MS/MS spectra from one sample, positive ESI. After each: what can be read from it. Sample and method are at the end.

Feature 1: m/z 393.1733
57.0702	9	C4H9+
71.0856	32	C5H11+
97.0653	8	C6H9O+
106.8857	8
133.9212	8
149.0233	167	C8H5O3+
150.0266	83
167.0341	11	C8H7O4+
192.8569	8
213.0011	8
261.1297	46
303.1398	17
303.8650	10
319.1360	141	C12H24NaO8+ (loss of C3H6O2)
329.0043	9
332.0140	9
347.8562	40
350.9725	17
355.8590	12
364.9893	33
365.8680	14
375.1243	15
375.8518	37
378.8487	9
393.1715	999	precursor
ID: Best ion formula, uncertain: C15H30NaO10+. Estimated probability 0.64. tR 1.9 min.

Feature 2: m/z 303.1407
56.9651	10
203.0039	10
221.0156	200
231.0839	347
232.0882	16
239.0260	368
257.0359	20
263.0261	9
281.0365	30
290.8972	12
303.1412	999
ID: Best ion formula, uncertain: C12H24NaO7+. Another ion of the same compound would help confirm this. tR 2.0 min.

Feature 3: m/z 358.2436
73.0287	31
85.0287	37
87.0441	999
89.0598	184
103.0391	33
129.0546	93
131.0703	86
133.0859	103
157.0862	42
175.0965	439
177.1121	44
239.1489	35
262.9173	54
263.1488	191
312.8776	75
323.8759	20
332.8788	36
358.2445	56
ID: By mass alone: 131.0703 C6H11O3+, 129.0546 C6H9O3+, 89.0598 C4H9O2+, 87.0441 C4H7O2+. No formula scored well. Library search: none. tR 2.0 min.

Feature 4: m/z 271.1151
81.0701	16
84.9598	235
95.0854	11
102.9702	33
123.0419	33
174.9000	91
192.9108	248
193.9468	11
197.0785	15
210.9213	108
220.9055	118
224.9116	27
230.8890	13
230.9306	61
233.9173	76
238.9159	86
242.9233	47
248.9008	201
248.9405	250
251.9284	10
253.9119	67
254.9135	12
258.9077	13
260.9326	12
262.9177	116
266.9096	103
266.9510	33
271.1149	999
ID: Reads as inorganic or metal-containing ion. Estimated probability 0.80. tR 2.0 min.

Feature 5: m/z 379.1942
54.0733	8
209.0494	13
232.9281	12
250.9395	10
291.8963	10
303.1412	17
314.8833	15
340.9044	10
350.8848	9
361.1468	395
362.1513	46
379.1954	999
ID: The ion is C15H32NaO9+. Another ion of the same compound would help confirm this. tR 2.0 min.

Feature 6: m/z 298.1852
55.0547	80	C4H7+
59.0495	63	C3H7O+
73.0287	666	C3H5O2+
83.0857	37
84.9599	35
87.0441	999	C4H7O2+
89.0598	101	C4H9O2+
103.0390	85	C4H7O3+ (loss of C8H21NO4)
117.0547	40
131.0699	76	C6H11O3+ (loss of C6H17NO4)
133.0861	47
175.0964	222
221.0155	65
232.9285	47
234.9015	33
234.9518	51
239.0261	119
250.9387	41
252.9111	142
253.1281	39
258.9084	52
263.1486	30
264.9618	33
267.9138	30
270.9214	31
280.9073	29
281.0352	37
281.1237	48
ID: Best ion formula, uncertain: C12H28NO7+. This scan alone may not settle the call. Estimated probability 0.70. tR 2.0 min.
Chance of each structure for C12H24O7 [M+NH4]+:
- O=CCOCCOCCOCCOCCOCCO, p=12%
- 1,4,7,10,13,16-hexaoxacyclooctadecan-2-ol, OC1COCCOCCOCCOCCOCCO1, p=4%
- not listed, p=84%

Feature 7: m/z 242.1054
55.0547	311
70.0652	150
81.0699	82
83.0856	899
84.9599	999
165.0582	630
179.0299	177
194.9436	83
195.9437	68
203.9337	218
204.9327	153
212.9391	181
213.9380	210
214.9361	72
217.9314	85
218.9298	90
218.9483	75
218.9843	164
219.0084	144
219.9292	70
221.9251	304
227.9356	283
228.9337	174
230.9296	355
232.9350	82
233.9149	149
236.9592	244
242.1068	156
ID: By mass alone: 83.0856 C6H11+, 81.0699 C6H9+, 70.0652 C4H8N+, 55.0547 C4H7+. No formula scored well. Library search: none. tR 2.0 min.

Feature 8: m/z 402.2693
57.0341	41	C3H5O+
67.0548	29
75.0443	51	C3H7O2+
81.0701	71	C6H9+
87.0442	170	C4H7O2+
89.0597	644	C4H9O2+
93.0699	58	C7H9+
97.0654	36
101.0598	73	C5H9O2+
103.0391	169	C4H7O3+
105.0700	75	C8H9+
123.1167	274	C9H15+
131.0707	45	C6H11O3+
133.0859	437
145.0493	229	C6H9O4+
168.0872	31
177.1119	163	C8H17O4+
185.0800	35
201.2258	36
202.1073	999	C9H16NO4+
204.9334	51
223.2386	32
232.9292	75
303.1409	71
314.8808	69
332.8952	63
357.2111	305	C15H33O9+ (loss of C2H7N)
387.7838	37
ID: Best ion formula, uncertain: C17H40NO9+. Estimated probability 0.53. tR 2.0 min.

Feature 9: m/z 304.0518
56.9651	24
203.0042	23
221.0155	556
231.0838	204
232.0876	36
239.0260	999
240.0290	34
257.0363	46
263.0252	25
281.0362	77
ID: Reads as metal adduct ion. Estimated probability 0.55. tR 2.0 min.

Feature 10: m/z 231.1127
74.0239	51	C2H4NO2+ (loss of C11H11N)
84.9598	241
99.0439	55	C5H7O2+ (loss of C8H8N2)
102.0556	22
102.9701	33
130.0651	150	C9H8N+ indolylmethyl (quinolinium)
144.0808	101	C10H10N+ (loss of C3H5NO2)
146.0600	123	C9H8NO+ (loss of C4H7NO)
154.0652	57	C11H8N+ (loss of C2H7NO2)
157.0891	25
158.0965	999	C11H12N+ (loss of C2H3NO2)
159.1002	37
161.9577	27
166.9502	82
168.0808	188	C12H10N+ (loss of CH5NO2)
175.9554	333
184.9606	213
185.1074	30
188.0706	302	C11H10NO2+ (loss of C2H5N)
192.9107	48
203.9341	67
208.9547	54
210.9207	28
212.9393	78
214.0862	302	C13H12NO2+ (loss of NH3)
217.9321	46
226.9368	42
231.1131	183	precursor
ID: [M+H]+ of C13H14N2O2, probably Tetrahydroharman-3-carboxylic acid, CC1NC(C(=O)O)Cc2c1[nH]c1ccccc21. Estimated probability 0.71. tR 2.0 min.
Chance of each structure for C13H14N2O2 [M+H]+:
- Tetrahydroharman-3-carboxylic acid, CC1NC(C(=O)O)Cc2c1[nH]c1ccccc21, p=71%
- not listed, p=29%

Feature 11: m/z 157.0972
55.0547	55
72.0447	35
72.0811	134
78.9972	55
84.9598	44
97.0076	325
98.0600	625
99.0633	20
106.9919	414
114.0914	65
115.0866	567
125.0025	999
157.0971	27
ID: Likely formula C7H12N2O2 ([M+H]+, ion C7H13N2O2+). Some main peaks are unassigned, so the spectrum may be mixed. tR 2.0 min.

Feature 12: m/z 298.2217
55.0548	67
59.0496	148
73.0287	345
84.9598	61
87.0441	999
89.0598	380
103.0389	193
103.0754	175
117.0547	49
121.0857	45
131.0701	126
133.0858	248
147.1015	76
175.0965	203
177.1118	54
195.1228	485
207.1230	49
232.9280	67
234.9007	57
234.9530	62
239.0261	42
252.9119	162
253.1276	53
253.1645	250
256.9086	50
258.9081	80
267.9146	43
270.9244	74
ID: Neutral losses: C2H7N to 253.1645. By mass alone: 89.0598 C4H9O2+, 87.0441 C4H7O2+, 73.0287 C3H5O2+, 59.0496 C3H7O+, 55.0548 C4H7+. No formula scored well. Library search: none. tR 2.0 min.

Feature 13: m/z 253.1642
56.9653	22
59.0496	999	C3H7O+ (loss of C8H18O5)
84.9597	191
86.0603	31
87.0442	31
89.0597	820	C4H9O2+ (loss of C7H16O4)
99.9872	26
102.9700	27
103.0391	97	C4H7O3+ (loss of C7H18O3)
103.0754	949	C5H11O2+ (loss of C6H14O4)
133.0859	391
147.1014	162	C7H15O3+ (loss of C4H10O3)
179.0684	47
187.0757	28
203.9344	171
212.9217	23
212.9393	174
217.9319	203
218.9301	22
221.9251	54
223.9304	59
226.9364	160
230.9301	260
232.9342	67
234.9516	935
235.9514	105
248.9405	601
253.1642	112	precursor
ID: Tentatively 2,5,8,11,14-Pentaoxahexadecan-16-ol, COCCOCCOCCOCCOCCO or a related isomer (C11H24O6, [M+H]+). Estimated probability 0.59. tR 2.1 min.
Chance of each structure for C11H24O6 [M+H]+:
- 2,5,8,11,14-Pentaoxahexadecan-16-ol, COCCOCCOCCOCCOCCO, p=44%
- not listed, p=56%

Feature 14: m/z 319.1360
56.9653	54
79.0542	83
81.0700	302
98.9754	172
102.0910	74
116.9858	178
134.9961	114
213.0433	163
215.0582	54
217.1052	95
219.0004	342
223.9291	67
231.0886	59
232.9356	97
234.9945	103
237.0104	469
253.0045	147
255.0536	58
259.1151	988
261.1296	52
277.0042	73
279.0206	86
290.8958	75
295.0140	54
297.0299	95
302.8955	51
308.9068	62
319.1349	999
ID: Likely formula C12H24O8 ([M+Na]+, ion C12H24NaO8+). tR 2.1 min.

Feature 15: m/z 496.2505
64.9951	33
71.0496	79	C4H7O+
81.0699	53	C6H9+
87.0442	79	C4H7O2+
89.0597	999	C4H9O2+
109.0050	284	C2H6O3P+
109.0763	36
113.0602	40	C6H9O2+
115.0477	37
125.0002	36
133.0859	769
135.0109	160
135.0207	152	C4H8O3P+
152.9676	39
153.0317	402	C4H10O4P+
177.1123	66	C8H17O4+
197.0574	183	C6H14O5P+
289.0397	53
348.7380	36
479.2215	422
ID: Likely formula C18H39O12P ([M+NH4]+, ion C18H43NO12P+). This scan alone may not settle the call. Estimated probability 0.74. tR 2.1 min.
Chance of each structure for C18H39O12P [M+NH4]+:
- O=P(O)(O)CCOCCOCCOCCOCCOCCOCCOCCOCCO (in silico), p=13%
- not listed, p=87%

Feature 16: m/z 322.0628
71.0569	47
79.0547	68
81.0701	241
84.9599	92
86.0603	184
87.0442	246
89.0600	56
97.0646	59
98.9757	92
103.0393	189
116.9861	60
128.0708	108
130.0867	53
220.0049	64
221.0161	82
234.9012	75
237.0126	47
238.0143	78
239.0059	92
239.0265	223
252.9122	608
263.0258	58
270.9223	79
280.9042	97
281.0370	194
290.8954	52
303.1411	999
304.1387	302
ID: By mass alone: 128.0708 C6H10NO2+, 103.0393 C4H7O3+, 97.0646 C6H9O+, 89.0600 C4H9O2+, 87.0442 C4H7O2+, 86.0603 C4H8NO+, 81.0701 C6H9+, 79.0547 C6H7+. No formula scored well. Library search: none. tR 2.1 min.

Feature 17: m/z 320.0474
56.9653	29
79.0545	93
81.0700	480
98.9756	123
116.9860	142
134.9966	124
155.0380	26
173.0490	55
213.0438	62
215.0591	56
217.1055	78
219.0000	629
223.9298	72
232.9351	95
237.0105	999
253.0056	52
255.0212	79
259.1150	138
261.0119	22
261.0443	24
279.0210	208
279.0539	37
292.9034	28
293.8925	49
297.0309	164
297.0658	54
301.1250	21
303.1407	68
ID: By mass alone: 81.0700 C6H9+, 79.0545 C6H7+. No formula scored well. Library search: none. tR 2.1 min.

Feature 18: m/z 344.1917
59.0496	157	C3H7O+
81.0701	264	C6H9+
84.9598	94
87.0441	987	C4H7O2+
89.0598	999	C4H9O2+
103.0390	852	C4H7O3+
103.0754	234	C5H11O2+
115.0753	89	C6H11O2+
121.0859	98	C5H13O3+
123.1169	100	C9H15+
131.0703	328	C6H11O3+
133.0860	555
144.1020	232
147.0653	101	C6H11O4+ (loss of C7H19NO5)
163.0753	124	C10H11O2+ (loss of C3H19NO7)
163.0963	226	C7H15O4+ (loss of C6H15NO5)
175.0964	137	C8H15O4+ (loss of C5H15NO5)
177.1124	165	C8H17O4+ (loss of C5H13NO5)
204.9334	118
207.1230	145	C9H19O5+ (loss of C4H11NO4)
209.1015	92	C8H17O6+ (loss of C5H13NO3)
219.0002	190
232.9280	581
237.0110	254
250.9391	407
283.0849	96
315.8826	98
327.2015	131
ID: Best ion formula, uncertain: C13H30NO9+. Estimated probability 0.84. tR 2.1 min.

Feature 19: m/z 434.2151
54.9489	23
79.0547	35
81.0702	51	C6H9+
87.0439	62	C4H7O2+
89.0598	859	C4H9O2+
93.0699	40	C7H9+
109.0049	718	C2H6O3P+
133.0859	583
135.0205	513	C4H8O3P+
153.0313	477	C4H10O4P+
179.0467	292	C6H12O4P+
197.0574	55	C6H14O5P+
223.0723	36
241.0832	72	C8H18O6P+ (loss of C8H19NO4)
247.0305	52
256.8562	30
265.0416	67
267.0996	40
268.2230	30
318.1529	36
329.1356	72	C12H26O8P+ (loss of C4H11NO2)
351.0415	31
375.8591	30
388.8730	37
417.1882	999	C16H34O10P+ (loss of NH3)
418.1889	57
ID: Likely formula C16H33O10P ([M+NH4]+, ion C16H37NO10P+). Estimated probability 0.77. tR 2.1 min.
Chance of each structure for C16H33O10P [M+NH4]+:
- O=P1(O)CCOCCOCCOCCOCCOCCOCCOCCO1 (in silico), p=18%
- not listed, p=82%

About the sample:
Species: Homo sapiens
Acquired on: Q Exactive
Study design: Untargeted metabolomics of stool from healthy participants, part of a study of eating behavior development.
Extract: ethanol-water (9:1)
Method: C18 RP-UHPLC, Q Exactive, positive mode
Clinical group: healthy
Material: stool
Dataset: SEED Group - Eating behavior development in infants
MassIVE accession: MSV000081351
